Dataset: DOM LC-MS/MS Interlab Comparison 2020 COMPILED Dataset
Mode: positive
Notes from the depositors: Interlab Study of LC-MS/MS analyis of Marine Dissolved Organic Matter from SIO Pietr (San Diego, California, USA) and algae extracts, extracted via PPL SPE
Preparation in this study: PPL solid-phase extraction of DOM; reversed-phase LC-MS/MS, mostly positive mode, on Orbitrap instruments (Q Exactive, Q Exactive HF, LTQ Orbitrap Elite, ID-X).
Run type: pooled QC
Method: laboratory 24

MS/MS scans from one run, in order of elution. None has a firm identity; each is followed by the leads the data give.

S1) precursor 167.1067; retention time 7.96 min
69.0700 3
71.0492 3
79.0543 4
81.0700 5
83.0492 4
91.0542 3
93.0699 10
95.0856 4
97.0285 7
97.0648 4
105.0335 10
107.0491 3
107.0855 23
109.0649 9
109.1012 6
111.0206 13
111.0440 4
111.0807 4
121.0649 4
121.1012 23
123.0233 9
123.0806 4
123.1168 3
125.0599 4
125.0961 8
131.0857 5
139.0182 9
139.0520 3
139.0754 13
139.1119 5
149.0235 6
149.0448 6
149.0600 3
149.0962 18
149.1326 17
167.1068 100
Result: Ion C10H15O2+, likely [M+H]+ of C10H14O2; structure open. Confidence 0.75.
Annotated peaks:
- 69.0700: C5H9+
- 71.0492: C4H7O+
- 79.0543: C6H7+
- 81.0700: C6H9+
- 83.0492: C5H7O+
- 91.0542: C7H7+
- 93.0699: C7H9+
- 95.0856: C7H11+
- 97.0285: C5H5O2+
- 97.0648: C6H9O+
- 105.0335: C7H5O+
- 107.0491: C7H7O+
- 107.0855: C8H11+
- 109.0649: C7H9O+
- 109.1012: C8H13+
- 111.0440: C6H7O2+
- 111.0807: C7H11O+
- 121.0649: C8H9O+
- 121.1012: C9H13+
- 123.0806: C8H11O+
- 123.1168: C9H15+
- 125.0599: C7H9O2+
- 125.0961: C8H13O+
- 131.0857: C10H11+
- 139.0754: C8H11O2+
- 139.1119: C9H15O+
- 149.0962: C10H13O+
- 167.1068: C10H15O2+ (precursor)

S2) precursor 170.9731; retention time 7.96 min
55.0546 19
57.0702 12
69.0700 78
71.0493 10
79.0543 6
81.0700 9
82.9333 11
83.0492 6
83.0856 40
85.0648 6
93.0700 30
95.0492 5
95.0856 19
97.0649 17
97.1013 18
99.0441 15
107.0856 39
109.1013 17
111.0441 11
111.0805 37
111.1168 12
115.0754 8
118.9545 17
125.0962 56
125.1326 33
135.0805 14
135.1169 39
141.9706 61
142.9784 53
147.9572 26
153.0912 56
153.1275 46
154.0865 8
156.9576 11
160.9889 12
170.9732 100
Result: Neutral losses: CO to 142.9784. Formula: undetermined. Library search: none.

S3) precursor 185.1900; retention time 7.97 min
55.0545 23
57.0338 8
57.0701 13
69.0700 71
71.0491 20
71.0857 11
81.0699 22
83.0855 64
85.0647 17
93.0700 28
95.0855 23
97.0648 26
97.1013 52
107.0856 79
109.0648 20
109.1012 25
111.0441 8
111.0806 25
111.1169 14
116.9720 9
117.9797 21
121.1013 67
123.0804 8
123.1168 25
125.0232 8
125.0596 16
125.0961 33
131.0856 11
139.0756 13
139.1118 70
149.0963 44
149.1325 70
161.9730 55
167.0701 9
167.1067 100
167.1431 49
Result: Ion C12H25O+, likely [M+H]+ of C12H24O; structure open. Much of the strong signal is not assigned to this ion.

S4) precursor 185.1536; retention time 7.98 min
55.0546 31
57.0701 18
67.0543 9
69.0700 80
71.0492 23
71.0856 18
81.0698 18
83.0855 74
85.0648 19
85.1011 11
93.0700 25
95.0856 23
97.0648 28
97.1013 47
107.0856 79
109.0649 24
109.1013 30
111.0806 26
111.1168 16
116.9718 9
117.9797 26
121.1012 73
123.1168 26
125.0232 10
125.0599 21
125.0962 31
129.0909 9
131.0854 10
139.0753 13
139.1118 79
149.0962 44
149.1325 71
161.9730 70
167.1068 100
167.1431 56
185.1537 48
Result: The ion is C11H21O2+. Confidence 1.00.
Annotated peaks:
- 55.0546: C4H7+
- 57.0701: C4H9+
- 67.0543: C5H7+
- 69.0700: C5H9+
- 71.0492: C4H7O+
- 71.0856: C5H11+
- 81.0698: C6H9+
- 83.0855: C6H11+
- 85.0648: C5H9O+
- 85.1011: C6H13+
- 93.0700: C7H9+
- 95.0856: C7H11+
- 97.0648: C6H9O+
- 97.1013: C7H13+
- 107.0856: C8H11+
- 109.1013: C8H13+
- 111.0806: C7H11O+
- 111.1168: C8H15+
- 121.1012: C9H13+
- 123.1168: C9H15+
- 125.0962: C8H13O+
- 129.0909: C7H13O2+
- 139.1118: C9H15O+
- 149.1325: C11H17+
- 167.1431: C11H19O+
- 185.1537: C11H21O2+ (precursor)

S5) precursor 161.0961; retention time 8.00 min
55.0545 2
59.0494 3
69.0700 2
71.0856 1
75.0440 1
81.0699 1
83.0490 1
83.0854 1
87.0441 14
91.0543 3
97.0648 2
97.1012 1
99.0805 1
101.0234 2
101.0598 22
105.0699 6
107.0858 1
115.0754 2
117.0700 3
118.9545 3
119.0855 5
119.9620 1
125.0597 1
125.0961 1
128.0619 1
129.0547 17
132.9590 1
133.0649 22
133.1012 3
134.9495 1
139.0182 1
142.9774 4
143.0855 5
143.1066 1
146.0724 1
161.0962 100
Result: The ion is C11H13O+.

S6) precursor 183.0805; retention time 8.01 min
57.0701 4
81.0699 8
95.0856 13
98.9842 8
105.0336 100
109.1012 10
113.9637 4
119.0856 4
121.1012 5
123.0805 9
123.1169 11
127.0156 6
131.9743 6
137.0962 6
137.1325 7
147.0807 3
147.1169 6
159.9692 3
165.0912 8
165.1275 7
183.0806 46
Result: Tentatively Benzophenone, O=C(c1ccccc1)c1ccccc1 or a related isomer (C13H10O, [M+H]+). Confidence 0.50.
Candidates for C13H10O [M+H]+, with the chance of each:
- Benzophenone, O=C(c1ccccc1)c1ccccc1: 36%
- something else: 64%
Annotated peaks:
- 105.0336: C7H5O+
- 183.0806: C13H11O+ (precursor)

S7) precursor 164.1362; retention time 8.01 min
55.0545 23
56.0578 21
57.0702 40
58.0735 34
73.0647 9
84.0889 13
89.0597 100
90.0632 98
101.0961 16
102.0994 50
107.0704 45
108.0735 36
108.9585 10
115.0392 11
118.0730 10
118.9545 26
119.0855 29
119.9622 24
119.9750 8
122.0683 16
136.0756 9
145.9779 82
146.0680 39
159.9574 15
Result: Neutral losses: C4H8 to 108.0735. Formula: undetermined. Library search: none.

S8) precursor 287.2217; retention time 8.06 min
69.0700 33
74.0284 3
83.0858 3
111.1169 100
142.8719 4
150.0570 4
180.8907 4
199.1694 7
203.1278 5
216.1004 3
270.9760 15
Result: [M+H]+ of C16H30O4; probably 2,2,4-Trimethyl-1,3-pentadienol diisobutyrate, CC(C)C(=O)OCC(C)(C)C(OC(=O)C(C)C)C(C)C or a near isomer. Likely class: Carboxylic acids and derivatives. Confidence 0.72.
Candidates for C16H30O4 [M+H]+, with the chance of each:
- 2,2,4-Trimethyl-1,3-pentadienol diisobutyrate, CC(C)C(=O)OCC(C)(C)C(OC(=O)C(C)C)C(C)C: 45%
- something else: 55%
Annotated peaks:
- 69.0700: C5H9+
- 111.1169: C8H15+
- 199.1694: C12H23O2+
- 203.1278: C10H19O4+

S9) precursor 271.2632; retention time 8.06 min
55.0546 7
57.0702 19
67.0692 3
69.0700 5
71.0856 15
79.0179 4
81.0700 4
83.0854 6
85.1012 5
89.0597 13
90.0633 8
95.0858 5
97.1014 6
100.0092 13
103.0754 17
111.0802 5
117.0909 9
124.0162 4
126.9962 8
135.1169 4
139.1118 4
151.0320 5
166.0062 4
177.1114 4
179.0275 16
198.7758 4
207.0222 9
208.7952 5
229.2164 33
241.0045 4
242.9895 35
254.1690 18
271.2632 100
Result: Ion C17H35O2+, likely [M+H]+ of C17H34O2; structure open. Likely class: Fatty Acyls. Confidence 0.87.
Candidates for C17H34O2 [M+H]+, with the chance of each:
- Propyl tetradecanoate, CCCCCCCCCCCCCC(=O)OCCC: 5%
- Isopropyl myristate, CCCCCCCCCCCCCC(=O)OC(C)C: 4%
- something else: 91%
Annotated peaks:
- 55.0546: C4H7+
- 57.0702: C4H9+
- 69.0700: C5H9+
- 71.0856: C5H11+
- 81.0700: C6H9+
- 83.0854: C6H11+
- 85.1012: C6H13+
- 95.0858: C7H11+
- 97.1014: C7H13+
- 103.0754: C5H11O2+
- 111.0802: C7H11O+
- 117.0909: C6H13O2+
- 135.1169: C10H15+
- 139.1118: C9H15O+
- 229.2164: C14H29O2+
- 271.2632: C17H35O2+ (precursor)

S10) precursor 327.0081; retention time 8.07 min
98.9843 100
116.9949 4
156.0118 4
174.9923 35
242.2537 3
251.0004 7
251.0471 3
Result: Ion formula probably C9H19Cl3O4P+. Likely class: Organic phosphoric acids and derivatives. Confidence 0.88.
Candidates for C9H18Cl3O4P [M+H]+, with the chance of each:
- Tris(1-chloro-2-propyl)phosphate, CC(CCl)OP(=O)(OC(C)CCl)OC(C)CCl: 30%
- Tris(2-chloropropyl) phosphate, CC(Cl)COP(=O)(OCC(C)Cl)OCC(C)Cl: 4%
- something else: 66%

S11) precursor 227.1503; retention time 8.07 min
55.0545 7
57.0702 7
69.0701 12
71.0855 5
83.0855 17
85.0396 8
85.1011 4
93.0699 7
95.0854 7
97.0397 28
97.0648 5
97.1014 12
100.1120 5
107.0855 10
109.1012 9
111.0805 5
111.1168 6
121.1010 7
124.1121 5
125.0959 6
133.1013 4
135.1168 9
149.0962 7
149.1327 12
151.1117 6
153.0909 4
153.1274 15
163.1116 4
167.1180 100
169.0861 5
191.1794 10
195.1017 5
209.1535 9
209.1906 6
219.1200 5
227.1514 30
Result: Ion formula probably C10H19N4O2+. This spectrum alone may not be enough to confirm it. Confidence 0.83.
Candidates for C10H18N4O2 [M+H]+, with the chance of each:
- CCCCCC1NC(=O)NC2NC(=O)NC12 (in silico): 11%
- CCCCCC12NC(=O)NC1(C)NC(=O)N2: 3%
- something else: 86%
Annotated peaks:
- 55.0545: C4H7+
- 57.0702: C4H9+
- 69.0701: C5H9+
- 71.0855: C5H11+
- 83.0855: C6H11+
- 85.0396: C3H5N2O+
- 85.1011: C6H13+
- 93.0699: C7H9+
- 95.0854: C7H11+
- 97.0397: C4H5N2O+
- 97.0648: C6H9O+
- 97.1014: C7H13+
- 100.1120: C6H14N+
- 107.0855: C8H11+
- 109.1012: C8H13+
- 111.0805: C7H11O+
- 111.1168: C8H15+
- 124.1121: C8H14N+
- 125.0959: C8H13O+
- 167.1180: C9H15N2O+
- 227.1514: C10H19N4O2+ (precursor)

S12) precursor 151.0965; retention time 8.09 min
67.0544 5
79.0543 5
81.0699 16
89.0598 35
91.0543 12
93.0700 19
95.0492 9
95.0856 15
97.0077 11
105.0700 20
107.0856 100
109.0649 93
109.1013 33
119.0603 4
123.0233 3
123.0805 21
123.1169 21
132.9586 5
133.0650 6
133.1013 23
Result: Ion C6H15O4+, likely [M+H]+ of C6H14O4; structure open. Much of the strong signal is not assigned to this ion.

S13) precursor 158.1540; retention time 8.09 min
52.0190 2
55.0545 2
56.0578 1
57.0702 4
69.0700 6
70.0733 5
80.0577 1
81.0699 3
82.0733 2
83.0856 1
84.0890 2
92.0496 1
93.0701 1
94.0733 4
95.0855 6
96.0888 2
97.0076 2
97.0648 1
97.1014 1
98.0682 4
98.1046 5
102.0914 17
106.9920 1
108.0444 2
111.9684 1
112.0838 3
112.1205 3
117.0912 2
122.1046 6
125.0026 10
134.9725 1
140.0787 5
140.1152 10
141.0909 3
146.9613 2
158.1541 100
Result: The ion is C9H20NO+.

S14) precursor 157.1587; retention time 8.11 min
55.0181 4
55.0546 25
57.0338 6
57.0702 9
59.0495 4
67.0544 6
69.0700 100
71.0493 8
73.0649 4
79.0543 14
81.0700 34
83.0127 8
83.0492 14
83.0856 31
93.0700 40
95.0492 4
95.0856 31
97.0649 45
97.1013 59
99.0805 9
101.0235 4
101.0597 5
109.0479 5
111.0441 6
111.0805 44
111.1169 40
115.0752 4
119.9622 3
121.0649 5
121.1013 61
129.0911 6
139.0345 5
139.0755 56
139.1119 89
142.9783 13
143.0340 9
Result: Ion C10H21O+, likely [M+H]+ of C10H20O; structure open.

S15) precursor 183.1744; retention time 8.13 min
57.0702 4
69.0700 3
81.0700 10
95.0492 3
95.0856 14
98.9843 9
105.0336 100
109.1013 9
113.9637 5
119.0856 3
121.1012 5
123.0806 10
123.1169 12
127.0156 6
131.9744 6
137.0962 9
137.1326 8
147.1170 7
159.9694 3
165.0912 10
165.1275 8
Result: Ion C12H23O+, likely [M+H]+ of C12H22O; structure open. Much of the strong signal is not assigned to this ion.

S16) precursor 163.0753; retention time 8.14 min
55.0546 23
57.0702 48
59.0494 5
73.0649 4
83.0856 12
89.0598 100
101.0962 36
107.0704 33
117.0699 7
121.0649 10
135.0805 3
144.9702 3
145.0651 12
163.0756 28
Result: The ion is C10H11O2+.
